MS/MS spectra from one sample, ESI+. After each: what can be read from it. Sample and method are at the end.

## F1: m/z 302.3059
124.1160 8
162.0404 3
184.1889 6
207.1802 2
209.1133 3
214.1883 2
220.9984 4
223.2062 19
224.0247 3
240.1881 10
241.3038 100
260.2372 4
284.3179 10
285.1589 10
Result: Ion formula C18H40NO2+; adduct and structure open. Some main peaks are unassigned, so the spectrum may be mixed. Retention 7.0 min.

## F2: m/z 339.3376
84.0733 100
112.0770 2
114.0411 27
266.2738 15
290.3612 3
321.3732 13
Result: Ion formula C21H43N2O+; adduct and structure open. A better scan would help confirm this. Some main peaks are unassigned, so the spectrum may be mixed. Retention 6.9 min.

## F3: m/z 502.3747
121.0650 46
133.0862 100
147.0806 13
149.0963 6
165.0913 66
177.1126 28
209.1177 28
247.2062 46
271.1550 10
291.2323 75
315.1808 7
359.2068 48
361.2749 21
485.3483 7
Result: Tentatively CCCCCCCCCc1ccc(OCCOCCOCCOCCOCCOCCO)cc1 or a related isomer (C27H48O7, [M+NH4]+). Estimated probability 0.51. Retention 6.9 min.
Peaks:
121.0650 C8H9O+
147.0806 C10H11O+
149.0963 C10H13O+
165.0913 C10H13O2+
209.1177 C12H17O3+
247.2062 C17H27O+
271.1550 C14H23O5+
315.1808 C16H27O6+
359.2068 C18H31O7+
485.3483 C27H49O7+ loss of NH3
Structure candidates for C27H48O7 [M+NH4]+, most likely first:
CCCCCCCCCc1ccc(OCCOCCOCCOCCOCCOCCO)cc1, p=0.37
CCCCCCC(C)(C)c1ccc(OCCOCCOCCOCCOCCOCCO)cc1, p=0.29
CCC(C)CCC(CC)c1ccc(OCCOCCOCCOCCOCCOCCO)cc1, p=0.04
none of these, p=0.30

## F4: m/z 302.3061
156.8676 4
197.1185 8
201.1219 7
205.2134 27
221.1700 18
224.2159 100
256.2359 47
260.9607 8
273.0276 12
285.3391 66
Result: Tentative composition C18H40NO2+. Some main peaks are unassigned, so the spectrum may be mixed. Retention 7.5 min.

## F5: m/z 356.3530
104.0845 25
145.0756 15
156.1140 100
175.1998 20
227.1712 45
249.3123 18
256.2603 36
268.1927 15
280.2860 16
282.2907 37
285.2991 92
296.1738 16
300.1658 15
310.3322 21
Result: Tentative composition C22H46NO2+. Some main peaks are unassigned, so the spectrum may be mixed. Retention 7.5 min.

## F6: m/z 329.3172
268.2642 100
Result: Ion formula C19H41N2O2+; adduct and structure open. A better scan would help confirm this. Estimated probability 0.96. Retention 7.2 min.
Peaks:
268.2642 C17H34NO+ loss of C2H7NO
Structure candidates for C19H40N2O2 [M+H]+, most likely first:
N,N-dimethyl-3-(tetradecanoylamino)propan-1-amine oxide, CCCCCCCCCCCCCC(=O)NCCC[N+](C)(C)[O-], p=0.25
N-[2-(2-hydroxyethylamino)ethyl]pentadecanamide, CCCCCCCCCCCCCCC(=O)NCCNCCO, p=0.03
none of these, p=0.72

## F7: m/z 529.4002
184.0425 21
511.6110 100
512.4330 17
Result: Ion formula C32H53N2O4+; adduct and structure open. A better scan would help confirm this. Some main peaks are unassigned, so the spectrum may be mixed. Retention 7.9 min.

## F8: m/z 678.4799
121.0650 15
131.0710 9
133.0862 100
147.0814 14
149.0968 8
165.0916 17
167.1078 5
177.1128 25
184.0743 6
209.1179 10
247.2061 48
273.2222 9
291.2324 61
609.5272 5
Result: Tentatively CCCCCCCCCc1ccc(OCCOCCOCCOCCOCCOCCOCCOCCOCCOCCO)cc1 or a related isomer (C35H64O11, [M+NH4]+). Likely class: Phenol ethers. Estimated probability 0.52. Retention 6.9 min.
Peaks:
121.0650 C8H9O+
131.0710 C6H11O3+
133.0862 C6H13O3+
147.0814 C10H11O+
149.0968 C10H13O+
165.0916 C10H13O2+
167.1078 C10H15O2+
177.1128 C8H17O4+
209.1179 C12H17O3+
247.2061 C17H27O+
273.2222 C19H29O+
291.2324 C19H31O2+
Structure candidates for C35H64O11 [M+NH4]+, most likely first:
CCCCCCCCCc1ccc(OCCOCCOCCOCCOCCOCCOCCOCCOCCOCCO)cc1, p=0.34
CC(C)CC(C)CC(C)c1ccc(OCCOCCOCCOCCOCCOCCOCCOCCOCCOCCO)cc1, p=0.06
CCC(C)CCC(CC)c1ccc(OCCOCCOCCOCCOCCOCCOCCOCCOCCOCCO)cc1, p=0.06
CCCCCCC(C)(C)c1ccc(OCCOCCOCCOCCOCCOCCOCCOCCOCCOCCO)cc1, p=0.04
CC(C)CCCCCCc1ccc(OCCOCCOCCOCCOCCOCCOCCOCCOCCOCCO)cc1, p=0.03
none of these, p=0.47

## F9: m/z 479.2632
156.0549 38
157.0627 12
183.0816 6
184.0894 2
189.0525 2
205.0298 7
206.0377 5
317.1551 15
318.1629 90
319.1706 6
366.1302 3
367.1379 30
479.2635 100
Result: Tentative composition C25H44NaO3S2+. Estimated probability 0.65. Retention 7.3 min.
Peaks:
157.0627 C9H10NaO+
317.1551 C17H26NaO2S+
318.1629 C17H27NaO2S+•
319.1706 C17H28NaO2S+
367.1379 C17H28NaO3S2+
479.2635 precursor

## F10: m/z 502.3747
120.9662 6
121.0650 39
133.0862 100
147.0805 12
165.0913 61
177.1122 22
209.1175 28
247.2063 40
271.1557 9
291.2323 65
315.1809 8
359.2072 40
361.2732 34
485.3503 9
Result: Tentatively CCCCCCCCCc1ccc(OCCOCCOCCOCCOCCOCCO)cc1 or a related isomer (C27H48O7, [M+NH4]+). Likely class: Benzene and substituted derivatives. Estimated probability 0.51. Retention 6.8 min.
Peaks:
121.0650 C8H9O+
147.0805 C10H11O+
165.0913 C10H13O2+
209.1175 C12H17O3+
247.2063 C17H27O+
315.1809 C16H27O6+
359.2072 C18H31O7+
Structure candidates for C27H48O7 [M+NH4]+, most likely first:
CCCCCCCCCc1ccc(OCCOCCOCCOCCOCCOCCO)cc1, p=0.37
CCCCCCC(C)(C)c1ccc(OCCOCCOCCOCCOCCOCCO)cc1, p=0.29
CCC(C)CCC(CC)c1ccc(OCCOCCOCCOCCOCCOCCO)cc1, p=0.04
none of these, p=0.30

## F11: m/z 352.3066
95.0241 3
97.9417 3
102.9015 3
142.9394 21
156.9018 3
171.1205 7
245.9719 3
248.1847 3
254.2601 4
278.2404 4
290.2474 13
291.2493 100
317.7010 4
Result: Tentative composition C18H42NO5+. This ion alone may not settle the call. Some main peaks are unassigned, so the spectrum may be mixed. Retention 6.6 min.

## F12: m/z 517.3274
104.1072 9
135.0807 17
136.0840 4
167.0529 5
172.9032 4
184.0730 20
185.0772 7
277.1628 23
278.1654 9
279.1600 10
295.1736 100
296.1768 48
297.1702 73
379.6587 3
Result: Small ions: 135.0807 C9H11O+, 104.1072 C5H14NO+. Retention 7.3 min.

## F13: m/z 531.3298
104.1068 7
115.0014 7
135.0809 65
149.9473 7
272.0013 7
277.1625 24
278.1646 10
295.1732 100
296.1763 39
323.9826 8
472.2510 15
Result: Small ions: 135.0809 C9H11O+, 104.1068 C5H14NO+. Retention 7.2 min.

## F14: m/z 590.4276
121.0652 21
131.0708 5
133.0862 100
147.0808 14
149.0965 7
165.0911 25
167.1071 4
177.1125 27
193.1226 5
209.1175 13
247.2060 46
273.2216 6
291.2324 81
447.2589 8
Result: Tentatively CCCCCCCCCc1ccc(OCCOCCOCCOCCOCCOCCOCCOCCO)cc1 or a related isomer (C31H56O9, [M+NH4]+). Estimated probability 0.52. Retention 7.4 min.
Peaks:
121.0652 C8H9O+
131.0708 C6H11O3+
147.0808 C10H11O+
149.0965 C10H13O+
165.0911 C10H13O2+
167.1071 C10H15O2+
193.1226 C12H17O2+
209.1175 C12H17O3+
247.2060 C17H27O+
273.2216 C19H29O+
291.2324 C19H31O2+
447.2589 C22H39O9+
Structure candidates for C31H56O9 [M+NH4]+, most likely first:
CCCCCCCCCc1ccc(OCCOCCOCCOCCOCCOCCOCCOCCO)cc1, p=0.29
CCC(C)CCC(CC)c1ccc(OCCOCCOCCOCCOCCOCCOCCOCCO)cc1, p=0.04
CCCCCCC(C)(C)c1ccc(OCCOCCOCCOCCOCCOCCOCCOCCO)cc1, p=0.04
CCCCC(CCCC)c1ccc(OCCOCCOCCOCCOCCOCCOCCOCCO)cc1, p=0.03
none of these, p=0.60

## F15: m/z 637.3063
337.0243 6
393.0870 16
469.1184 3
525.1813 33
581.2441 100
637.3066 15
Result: Neutral losses: C4H8 to 581.2441. Tentative formulas, best first: C28H46N4NaO11+ (100% of fragment height). Retention 8.0 min.

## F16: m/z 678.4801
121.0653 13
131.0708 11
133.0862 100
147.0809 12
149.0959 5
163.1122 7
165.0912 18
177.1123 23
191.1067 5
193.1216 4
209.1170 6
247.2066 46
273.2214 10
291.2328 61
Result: Tentatively CCCCCCCCCc1ccc(OCCOCCOCCOCCOCCOCCOCCOCCOCCOCCO)cc1 or a related isomer (C35H64O11, [M+NH4]+). Likely class: Phenol ethers. Estimated probability 0.52. Retention 6.7 min.
Peaks:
121.0653 C8H9O+
131.0708 C6H11O3+
133.0862 C6H13O3+
147.0809 C10H11O+
149.0959 C10H13O+
163.1122 C11H15O+
165.0912 C10H13O2+
177.1123 C8H17O4+
191.1067 C12H15O2+
209.1170 C12H17O3+
247.2066 C17H27O+
273.2214 C19H29O+
291.2328 C19H31O2+
Structure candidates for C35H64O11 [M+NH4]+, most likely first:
CCCCCCCCCc1ccc(OCCOCCOCCOCCOCCOCCOCCOCCOCCOCCO)cc1, p=0.34
CC(C)CC(C)CC(C)c1ccc(OCCOCCOCCOCCOCCOCCOCCOCCOCCOCCO)cc1, p=0.06
CCC(C)CCC(CC)c1ccc(OCCOCCOCCOCCOCCOCCOCCOCCOCCOCCO)cc1, p=0.06
CCCCCCC(C)(C)c1ccc(OCCOCCOCCOCCOCCOCCOCCOCCOCCOCCO)cc1, p=0.04
CC(C)CCCCCCc1ccc(OCCOCCOCCOCCOCCOCCOCCOCCOCCOCCO)cc1, p=0.03
none of these, p=0.47

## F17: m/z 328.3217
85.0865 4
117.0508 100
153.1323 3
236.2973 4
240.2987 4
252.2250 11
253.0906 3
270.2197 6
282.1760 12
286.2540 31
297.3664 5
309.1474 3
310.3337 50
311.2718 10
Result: Tentative composition C20H42NO2+. Some main peaks are unassigned, so the spectrum may be mixed. Retention 7.0 min.

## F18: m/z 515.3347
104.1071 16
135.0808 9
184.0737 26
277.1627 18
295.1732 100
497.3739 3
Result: Small ions: 135.0808 C9H11O+, 104.1071 C5H14NO+. Often a marker: 104.1071 (choline); isomers are possible. Retention 7.4 min.

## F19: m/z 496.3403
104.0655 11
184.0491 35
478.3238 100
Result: Tentative composition C24H51NO7P+. Retention 7.8 min.

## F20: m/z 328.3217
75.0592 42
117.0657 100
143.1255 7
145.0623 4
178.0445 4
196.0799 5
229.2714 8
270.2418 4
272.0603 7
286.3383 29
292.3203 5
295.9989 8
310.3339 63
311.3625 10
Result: Tentative composition C20H42NO2+. Some main peaks are unassigned, so the spectrum may be mixed. Retention 7.5 min.

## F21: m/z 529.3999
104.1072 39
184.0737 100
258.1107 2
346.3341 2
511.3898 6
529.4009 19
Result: Tentative formulas, best first: C32H53N2O4+ (89% of fragment height); C25H58N2O7P+ (95% of fragment height). Under C32H53N2O4+: fragments: 511.3898 C32H51N2O3+, 104.1072 C5H14NO+. Retention 7.8 min.

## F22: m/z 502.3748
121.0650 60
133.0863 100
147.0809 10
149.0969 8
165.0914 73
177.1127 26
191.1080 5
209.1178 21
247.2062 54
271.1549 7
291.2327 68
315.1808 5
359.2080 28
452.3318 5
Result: Tentatively CCCCCCCCCc1ccc(OCCOCCOCCOCCOCCOCCO)cc1 or a related isomer (C27H48O7, [M+NH4]+). Likely class: Benzene and substituted derivatives. Estimated probability 0.52. Retention 7.4 min.
Peaks:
121.0650 C8H9O+
147.0809 C10H11O+
149.0969 C10H13O+
165.0914 C10H13O2+
191.1080 C12H15O2+
209.1178 C12H17O3+
247.2062 C17H27O+
271.1549 C14H23O5+
315.1808 C16H27O6+
359.2080 C18H31O7+
Structure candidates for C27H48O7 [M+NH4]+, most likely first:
CCCCCCCCCc1ccc(OCCOCCOCCOCCOCCOCCO)cc1, p=0.37
CCCCCCC(C)(C)c1ccc(OCCOCCOCCOCCOCCOCCO)cc1, p=0.29
CCC(C)CCC(CC)c1ccc(OCCOCCOCCOCCOCCOCCO)cc1, p=0.04
none of these, p=0.30

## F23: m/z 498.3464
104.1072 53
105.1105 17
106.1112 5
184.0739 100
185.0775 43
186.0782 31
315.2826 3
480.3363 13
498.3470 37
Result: Tentative composition C24H51NO7P+. What was isolated is the M+2 isotope of that ion. Estimated probability 0.76. Retention 7.7 min.

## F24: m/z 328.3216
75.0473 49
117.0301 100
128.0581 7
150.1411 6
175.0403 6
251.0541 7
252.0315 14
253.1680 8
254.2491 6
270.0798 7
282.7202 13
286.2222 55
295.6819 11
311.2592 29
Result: Tentative composition C20H42NO2+. Some main peaks are unassigned, so the spectrum may be mixed. Retention 7.7 min.

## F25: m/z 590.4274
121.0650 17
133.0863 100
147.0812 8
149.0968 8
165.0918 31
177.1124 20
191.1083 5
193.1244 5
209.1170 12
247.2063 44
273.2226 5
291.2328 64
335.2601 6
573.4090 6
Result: Tentatively CCCCCCCCCc1ccc(OCCOCCOCCOCCOCCOCCOCCOCCO)cc1 or a related isomer (C31H56O9, [M+NH4]+). Estimated probability 0.52. Retention 7.6 min.
Peaks:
121.0650 C8H9O+
147.0812 C10H11O+
149.0968 C10H13O+
165.0918 C10H13O2+
209.1170 C12H17O3+
247.2063 C17H27O+
273.2226 C19H29O+
291.2328 C19H31O2+
Structure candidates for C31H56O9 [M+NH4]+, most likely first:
CCCCCCCCCc1ccc(OCCOCCOCCOCCOCCOCCOCCOCCO)cc1, p=0.29
CCC(C)CCC(CC)c1ccc(OCCOCCOCCOCCOCCOCCOCCOCCO)cc1, p=0.04
CCCCCCC(C)(C)c1ccc(OCCOCCOCCOCCOCCOCCOCCOCCO)cc1, p=0.04
CCCCC(CCCC)c1ccc(OCCOCCOCCOCCOCCOCCOCCOCCO)cc1, p=0.03
none of these, p=0.60

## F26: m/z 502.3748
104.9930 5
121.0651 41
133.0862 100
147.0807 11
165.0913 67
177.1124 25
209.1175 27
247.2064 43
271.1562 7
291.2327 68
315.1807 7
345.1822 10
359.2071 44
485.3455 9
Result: Tentatively CCCCCCCCCc1ccc(OCCOCCOCCOCCOCCOCCO)cc1 or a related isomer (C27H48O7, [M+NH4]+). Likely class: Benzene and substituted derivatives. Estimated probability 0.52. Retention 7.3 min.
Peaks:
121.0651 C8H9O+
147.0807 C10H11O+
165.0913 C10H13O2+
209.1175 C12H17O3+
247.2064 C17H27O+
315.1807 C16H27O6+
359.2071 C18H31O7+
Structure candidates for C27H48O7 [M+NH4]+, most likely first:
CCCCCCCCCc1ccc(OCCOCCOCCOCCOCCOCCO)cc1, p=0.37
CCCCCCC(C)(C)c1ccc(OCCOCCOCCOCCOCCOCCO)cc1, p=0.29
CCC(C)CCC(CC)c1ccc(OCCOCCOCCOCCOCCOCCO)cc1, p=0.04
none of these, p=0.30

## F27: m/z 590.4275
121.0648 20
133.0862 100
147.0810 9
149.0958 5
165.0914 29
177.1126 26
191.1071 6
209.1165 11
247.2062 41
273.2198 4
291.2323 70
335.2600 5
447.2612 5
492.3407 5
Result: Tentatively CCCCCCCCCc1ccc(OCCOCCOCCOCCOCCOCCOCCOCCO)cc1 or a related isomer (C31H56O9, [M+NH4]+). Estimated probability 0.52. Retention 6.9 min.
Peaks:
121.0648 C8H9O+
147.0810 C10H11O+
149.0958 C10H13O+
165.0914 C10H13O2+
191.1071 C12H15O2+
247.2062 C17H27O+
291.2323 C19H31O2+
447.2612 C22H39O9+
Structure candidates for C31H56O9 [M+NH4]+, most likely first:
CCCCCCCCCc1ccc(OCCOCCOCCOCCOCCOCCOCCOCCO)cc1, p=0.32
CCCCCCC(C)(C)c1ccc(OCCOCCOCCOCCOCCOCCOCCOCCO)cc1, p=0.06
CCC(C)CCC(CC)c1ccc(OCCOCCOCCOCCOCCOCCOCCOCCO)cc1, p=0.04
CCCCC(CCCC)c1ccc(OCCOCCOCCOCCOCCOCCOCCOCCO)cc1, p=0.04
CCCCCC(C)(CC)c1ccc(OCCOCCOCCOCCOCCOCCOCCOCCO)cc1, p=0.03
none of these, p=0.51

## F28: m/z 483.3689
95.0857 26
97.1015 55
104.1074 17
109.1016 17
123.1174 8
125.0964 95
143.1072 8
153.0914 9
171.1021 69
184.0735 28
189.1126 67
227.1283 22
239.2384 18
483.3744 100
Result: Small ions: 171.1021 C9H15O3+, 143.1072 C8H15O2+, 125.0964 C8H13O+, 123.1174 C9H15+, 109.1016 C8H13+, 104.1074 C5H14NO+, 97.1015 C7H13+, 95.0857 C7H11+. Often a marker: 104.1074 (choline); isomers are possible. Retention 7.1 min.

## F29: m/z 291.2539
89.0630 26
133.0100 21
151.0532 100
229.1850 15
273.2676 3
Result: Ion formula C16H35O4+; adduct and structure open. A better scan would help confirm this. Retention 6.7 min.

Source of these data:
Sample origin: Homo sapiens
Acquired on: LTQ Orbitrap Velos
Preparation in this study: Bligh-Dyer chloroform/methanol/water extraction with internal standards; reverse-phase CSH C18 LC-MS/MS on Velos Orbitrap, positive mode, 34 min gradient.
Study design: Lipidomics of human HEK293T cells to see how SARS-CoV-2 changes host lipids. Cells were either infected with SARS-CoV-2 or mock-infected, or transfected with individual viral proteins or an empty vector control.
Time: 48 h
Treatment: viral protein NSP4 plasmid
Material: cells
Strain: HEK293T
Title: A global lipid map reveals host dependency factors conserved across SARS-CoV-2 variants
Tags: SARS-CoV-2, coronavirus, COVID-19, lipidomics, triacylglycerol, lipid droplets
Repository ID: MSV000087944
